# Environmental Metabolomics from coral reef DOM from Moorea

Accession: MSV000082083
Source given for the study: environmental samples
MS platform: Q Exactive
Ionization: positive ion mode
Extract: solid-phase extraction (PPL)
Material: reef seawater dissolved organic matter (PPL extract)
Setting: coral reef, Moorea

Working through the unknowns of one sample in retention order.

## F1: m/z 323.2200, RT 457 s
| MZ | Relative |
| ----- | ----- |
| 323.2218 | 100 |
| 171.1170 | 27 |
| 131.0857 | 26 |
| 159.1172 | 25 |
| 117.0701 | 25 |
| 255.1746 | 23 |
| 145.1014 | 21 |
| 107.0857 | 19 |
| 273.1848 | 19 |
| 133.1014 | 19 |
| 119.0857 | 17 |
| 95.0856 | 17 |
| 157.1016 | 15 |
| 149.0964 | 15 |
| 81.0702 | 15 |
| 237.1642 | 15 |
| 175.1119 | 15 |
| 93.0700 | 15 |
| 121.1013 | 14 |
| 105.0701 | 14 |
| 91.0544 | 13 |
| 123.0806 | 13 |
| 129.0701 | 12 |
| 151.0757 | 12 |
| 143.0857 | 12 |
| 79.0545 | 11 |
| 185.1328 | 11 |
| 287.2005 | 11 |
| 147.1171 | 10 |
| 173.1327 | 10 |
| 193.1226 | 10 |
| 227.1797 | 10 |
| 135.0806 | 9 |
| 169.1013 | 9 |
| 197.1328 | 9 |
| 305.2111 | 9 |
Best ion formula, uncertain: C19H31O4+.
Fragment ions: 79.0545 C6H7+ | 81.0702 C6H9+ | 91.0544 C7H7+ | 93.0700 C7H9+ | 95.0856 C7H11+ | 105.0701 C8H9+ | 107.0857 C8H11+ | 117.0701 C9H9+ | 119.0857 C9H11+ | 121.1013 C9H13+ | 123.0806 C8H11O+ | 129.0701 C10H9+ | 131.0857 C10H11+ | 133.1014 C10H13+ | 135.0806 C9H11O+ | 143.0857 C11H11+ | 145.1014 C11H13+ | 147.1171 C11H15+ | 149.0964 C10H13O+ | 151.0757 C9H11O2+ | 157.1016 C12H13+ | 159.1172 C12H15+ | 169.1013 C13H13+ | 171.1170 C13H15+ | 173.1327 C13H17+ | 175.1119 C12H15O+ | 193.1226 C12H17O2+ | 227.1797 C17H23+ (loss of C2H8O4) | 237.1642 C18H21+ (loss of CH10O4) | 255.1746 C18H23O+ (loss of CH8O3) | 273.1848 C18H25O2+ (loss of CH6O2) | 287.2005 C19H27O2+ (loss of 2 H2O) | 305.2111 C19H29O3+ (loss of H2O) | 323.2218 C19H31O4+ (precursor)

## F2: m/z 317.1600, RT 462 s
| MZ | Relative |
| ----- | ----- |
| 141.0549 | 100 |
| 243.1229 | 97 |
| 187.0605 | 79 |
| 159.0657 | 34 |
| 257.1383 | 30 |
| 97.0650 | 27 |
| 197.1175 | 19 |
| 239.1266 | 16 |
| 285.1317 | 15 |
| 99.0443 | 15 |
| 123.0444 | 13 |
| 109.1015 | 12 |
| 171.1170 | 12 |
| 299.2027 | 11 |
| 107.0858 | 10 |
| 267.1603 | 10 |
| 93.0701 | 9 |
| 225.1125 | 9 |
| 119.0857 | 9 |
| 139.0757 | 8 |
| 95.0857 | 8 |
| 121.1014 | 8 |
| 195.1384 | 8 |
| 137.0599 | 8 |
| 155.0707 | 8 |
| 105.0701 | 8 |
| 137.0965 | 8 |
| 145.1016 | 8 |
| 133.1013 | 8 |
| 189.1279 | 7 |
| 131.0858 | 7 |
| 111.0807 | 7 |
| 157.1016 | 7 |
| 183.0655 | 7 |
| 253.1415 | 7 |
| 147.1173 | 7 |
C15H25O7+; most likely C15H24O7 as [M+H]+. No structure assigned.
Fragment ions: 93.0701 C7H9+ | 95.0857 C7H11+ | 97.0650 C6H9O+ | 99.0443 C5H7O2+ | 105.0701 C8H9+ | 107.0858 C8H11+ | 109.1015 C8H13+ | 111.0807 C7H11O+ | 119.0857 C9H11+ | 121.1014 C9H13+ | 123.0444 C7H7O2+ | 131.0858 C10H11+ | 133.1013 C10H13+ | 137.0599 C8H9O2+ | 137.0965 C9H13O+ | 139.0757 C8H11O2+ | 141.0549 C7H9O3+ | 145.1016 C11H13+ | 147.1173 C11H15+ | 155.0707 C8H11O3+ | 157.1016 C12H13+ | 159.0657 C7H11O4+ | 171.1170 C13H15+ | 183.0655 C9H11O4+ | 187.0605 C8H11O5+ | 189.1279 C13H17O+ | 195.1384 C12H19O2+ | 197.1175 C11H17O3+ | 225.1125 C12H17O4+ (loss of C3H8O3) | 243.1229 C12H19O5+ (loss of C3H6O2) | 257.1383 C13H21O5+ (loss of C2H4O2)

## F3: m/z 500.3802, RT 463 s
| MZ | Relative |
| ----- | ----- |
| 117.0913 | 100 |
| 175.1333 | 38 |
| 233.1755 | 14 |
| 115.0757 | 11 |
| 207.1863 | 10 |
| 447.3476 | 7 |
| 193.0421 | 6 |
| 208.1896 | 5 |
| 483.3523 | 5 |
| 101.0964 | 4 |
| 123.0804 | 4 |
Likely PPG (8), CC(O)COC(C)COC(C)COC(C)COC(C)COC(C)COC(C)COC(C)CO (C24H50O9, [M+NH4]+).
Fragment ions: 101.0964 C6H13O+ | 115.0757 C6H11O2+ | 117.0913 C6H13O2+ | 123.0804 C8H11O+ | 175.1333 C9H19O3+ | 233.1755 C12H25O4+ | 483.3523 C24H51O9+ (loss of NH3)
Structure candidates for C24H50O9 [M+NH4]+, most likely first: PPG (8), CC(O)COC(C)COC(C)COC(C)COC(C)COC(C)COC(C)COC(C)CO (0.74) | OCCCOCCCOCCCOCCCOCCCOCCCOCCCOCCCO (0.05) | CC(O)COC(C)COC(C)COC(C)COCC(C)OCC(C)OCC(C)OCC(C)O (0.04) | something else (0.17)

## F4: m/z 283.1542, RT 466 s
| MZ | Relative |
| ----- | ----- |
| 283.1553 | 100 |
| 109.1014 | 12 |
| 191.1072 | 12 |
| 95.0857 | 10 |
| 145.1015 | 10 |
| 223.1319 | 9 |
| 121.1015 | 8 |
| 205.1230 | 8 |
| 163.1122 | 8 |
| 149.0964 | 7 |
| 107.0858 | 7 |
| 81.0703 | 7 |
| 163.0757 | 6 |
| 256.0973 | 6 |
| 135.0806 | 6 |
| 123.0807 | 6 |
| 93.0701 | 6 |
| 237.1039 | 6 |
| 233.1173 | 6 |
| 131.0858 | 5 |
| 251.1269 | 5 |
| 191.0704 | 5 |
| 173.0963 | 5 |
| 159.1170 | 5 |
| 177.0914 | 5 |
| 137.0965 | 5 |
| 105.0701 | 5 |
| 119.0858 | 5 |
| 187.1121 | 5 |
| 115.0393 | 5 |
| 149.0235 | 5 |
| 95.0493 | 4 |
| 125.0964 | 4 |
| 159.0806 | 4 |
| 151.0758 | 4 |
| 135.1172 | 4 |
Best ion formula, uncertain: C15H23O5+.
Fragment ions: 81.0703 C6H9+ | 93.0701 C7H9+ | 95.0493 C6H7O+ | 95.0857 C7H11+ | 105.0701 C8H9+ | 107.0858 C8H11+ | 109.1014 C8H13+ | 115.0393 C5H7O3+ | 119.0858 C9H11+ | 121.1015 C9H13+ | 123.0807 C8H11O+ | 125.0964 C8H13O+ | 131.0858 C10H11+ | 135.0806 C9H11O+ | 135.1172 C10H15+ | 137.0965 C9H13O+ | 145.1015 C11H13+ | 149.0235 C8H5O3+ | 149.0964 C10H13O+ | 151.0758 C9H11O2+ | 159.1170 C12H15+ | 163.0757 C10H11O2+ | 163.1122 C11H15O+ | 173.0963 C12H13O+ | 177.0914 C11H13O2+ | 187.1121 C13H15O+ (loss of C2H8O4) | 191.1072 C12H15O2+ (loss of C3H8O3) | 205.1230 C13H17O2+ (loss of C2H6O3) | 233.1173 C14H17O3+ (loss of CH6O2) | 283.1553 C15H23O5+ (precursor)
Structure candidates for C15H22O5 [M+H]+, most likely first: artemisinin, CC1CCC2C(C)C(=O)OC3OC4(C)CCC1C32OO4 (0.09) | COC(=O)C=CC(=O)C1(C)CC(OC(C)=O)CC1(C)C (0.04) | something else (0.87)

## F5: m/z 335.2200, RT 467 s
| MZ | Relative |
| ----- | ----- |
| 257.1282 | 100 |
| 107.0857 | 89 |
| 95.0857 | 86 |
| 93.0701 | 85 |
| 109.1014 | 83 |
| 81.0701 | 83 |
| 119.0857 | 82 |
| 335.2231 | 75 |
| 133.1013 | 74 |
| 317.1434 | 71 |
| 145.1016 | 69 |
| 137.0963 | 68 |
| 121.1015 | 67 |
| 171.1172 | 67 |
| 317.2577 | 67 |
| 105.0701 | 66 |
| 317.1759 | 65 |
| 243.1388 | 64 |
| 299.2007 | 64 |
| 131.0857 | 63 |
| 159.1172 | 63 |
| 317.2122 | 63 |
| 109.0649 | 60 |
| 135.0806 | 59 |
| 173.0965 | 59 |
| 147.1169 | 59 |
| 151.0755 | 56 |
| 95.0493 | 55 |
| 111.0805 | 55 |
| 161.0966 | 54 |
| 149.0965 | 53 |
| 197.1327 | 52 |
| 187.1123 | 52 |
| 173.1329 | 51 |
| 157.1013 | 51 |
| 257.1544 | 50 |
Best ion formula, uncertain: C18H32NaO4+. This ion alone may not settle the call.
Fragment ions: 81.0701 C6H9+ | 93.0701 C7H9+ | 95.0493 C6H7O+ | 95.0857 C7H11+ | 105.0701 C8H9+ | 107.0857 C8H11+ | 109.0649 C7H9O+ | 109.1014 C8H13+ | 111.0805 C7H11O+ | 119.0857 C9H11+ | 121.1015 C9H13+ | 131.0857 C10H11+ | 133.1013 C10H13+ | 135.0806 C9H11O+ | 137.0963 C9H13O+ | 145.1016 C11H13+ | 147.1169 C11H15+ | 149.0965 C10H13O+ | 151.0755 C9H11O2+ | 157.1013 C12H13+ | 159.1172 C12H15+ | 161.0966 C11H13O+ | 171.1172 C13H15+ | 173.0965 C12H13O+ | 173.1329 C13H17+ | 197.1327 C15H17+ | 335.2231 C18H32NaO4+ (precursor)

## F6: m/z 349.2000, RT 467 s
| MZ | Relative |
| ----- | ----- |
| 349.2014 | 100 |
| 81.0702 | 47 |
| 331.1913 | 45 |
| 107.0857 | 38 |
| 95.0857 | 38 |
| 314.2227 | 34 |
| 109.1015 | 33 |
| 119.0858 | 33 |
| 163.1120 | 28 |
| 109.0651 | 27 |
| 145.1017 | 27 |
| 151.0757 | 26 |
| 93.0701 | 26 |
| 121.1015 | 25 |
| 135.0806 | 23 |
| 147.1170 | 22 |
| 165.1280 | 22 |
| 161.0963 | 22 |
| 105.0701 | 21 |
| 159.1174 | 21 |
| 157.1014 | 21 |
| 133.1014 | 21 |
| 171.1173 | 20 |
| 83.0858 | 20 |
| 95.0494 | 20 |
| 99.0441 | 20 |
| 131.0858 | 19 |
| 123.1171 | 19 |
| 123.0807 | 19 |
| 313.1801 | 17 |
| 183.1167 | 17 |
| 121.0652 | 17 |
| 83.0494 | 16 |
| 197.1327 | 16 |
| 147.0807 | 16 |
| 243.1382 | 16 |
C20H29O5+; most likely C20H28O5 as [M+H]+. No structure assigned.
Fragment ions: 81.0702 C6H9+ | 83.0494 C5H7O+ | 83.0858 C6H11+ | 93.0701 C7H9+ | 95.0494 C6H7O+ | 95.0857 C7H11+ | 99.0441 C5H7O2+ | 105.0701 C8H9+ | 107.0857 C8H11+ | 109.0651 C7H9O+ | 109.1015 C8H13+ | 119.0858 C9H11+ | 121.0652 C8H9O+ | 121.1015 C9H13+ | 123.0807 C8H11O+ | 123.1171 C9H15+ | 131.0858 C10H11+ | 133.1014 C10H13+ | 135.0806 C9H11O+ | 145.1017 C11H13+ | 147.0807 C10H11O+ | 147.1170 C11H15+ | 151.0757 C9H11O2+ | 157.1014 C12H13+ | 159.1174 C12H15+ | 161.0963 C11H13O+ | 163.1120 C11H15O+ | 165.1280 C11H17O+ | 171.1173 C13H15+ | 183.1167 C14H15+ | 197.1327 C15H17+ | 243.1382 C16H19O2+ | 313.1801 C20H25O3+ (loss of 2 H2O) | 331.1913 C20H27O4+ (loss of H2O) | 349.2014 C20H29O5+ (precursor)

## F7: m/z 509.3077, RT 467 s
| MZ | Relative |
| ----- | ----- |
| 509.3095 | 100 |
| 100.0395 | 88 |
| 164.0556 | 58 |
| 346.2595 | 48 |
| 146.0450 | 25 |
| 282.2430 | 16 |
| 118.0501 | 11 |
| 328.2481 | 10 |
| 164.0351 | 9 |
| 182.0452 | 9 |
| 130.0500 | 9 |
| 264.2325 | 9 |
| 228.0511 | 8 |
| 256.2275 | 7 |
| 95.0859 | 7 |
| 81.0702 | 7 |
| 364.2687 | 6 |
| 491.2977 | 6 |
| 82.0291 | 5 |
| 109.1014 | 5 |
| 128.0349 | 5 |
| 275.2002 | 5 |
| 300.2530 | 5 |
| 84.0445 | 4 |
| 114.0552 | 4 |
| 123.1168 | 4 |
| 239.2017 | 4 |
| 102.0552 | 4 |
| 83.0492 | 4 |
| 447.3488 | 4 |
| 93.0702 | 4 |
By mass alone: 146.0450 C5H8NO4+, 130.0500 C5H8NO3+, 128.0349 C5H6NO3+, 118.0501 C4H8NO3+, 109.1014 C8H13+, 100.0395 C4H6NO2+, 95.0859 C7H11+, 82.0291 C4H4NO+, 81.0702 C6H9+.

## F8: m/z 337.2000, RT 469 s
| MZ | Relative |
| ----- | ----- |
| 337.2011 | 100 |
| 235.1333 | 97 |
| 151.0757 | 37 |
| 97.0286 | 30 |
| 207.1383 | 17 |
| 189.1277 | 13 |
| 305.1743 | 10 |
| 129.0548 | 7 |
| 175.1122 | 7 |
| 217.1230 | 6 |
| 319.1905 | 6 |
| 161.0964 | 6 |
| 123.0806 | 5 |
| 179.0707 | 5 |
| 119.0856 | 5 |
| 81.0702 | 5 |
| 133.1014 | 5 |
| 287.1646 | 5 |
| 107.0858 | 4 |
C19H29O5+; most likely C19H28O5 as [M+H]+. No structure assigned.
Fragment ions: 81.0702 C6H9+ | 97.0286 C5H5O2+ | 107.0858 C8H11+ | 119.0856 C9H11+ | 123.0806 C8H11O+ | 129.0548 C6H9O3+ | 133.1014 C10H13+ | 151.0757 C9H11O2+ | 161.0964 C11H13O+ | 175.1122 C12H15O+ | 179.0707 C10H11O3+ | 189.1277 C13H17O+ | 207.1383 C13H19O2+ | 217.1230 C14H17O2+ | 235.1333 C14H19O3+ | 287.1646 C18H23O3+ (loss of CH6O2) | 319.1905 C19H27O4+ (loss of H2O) | 337.2011 C19H29O5+ (precursor)
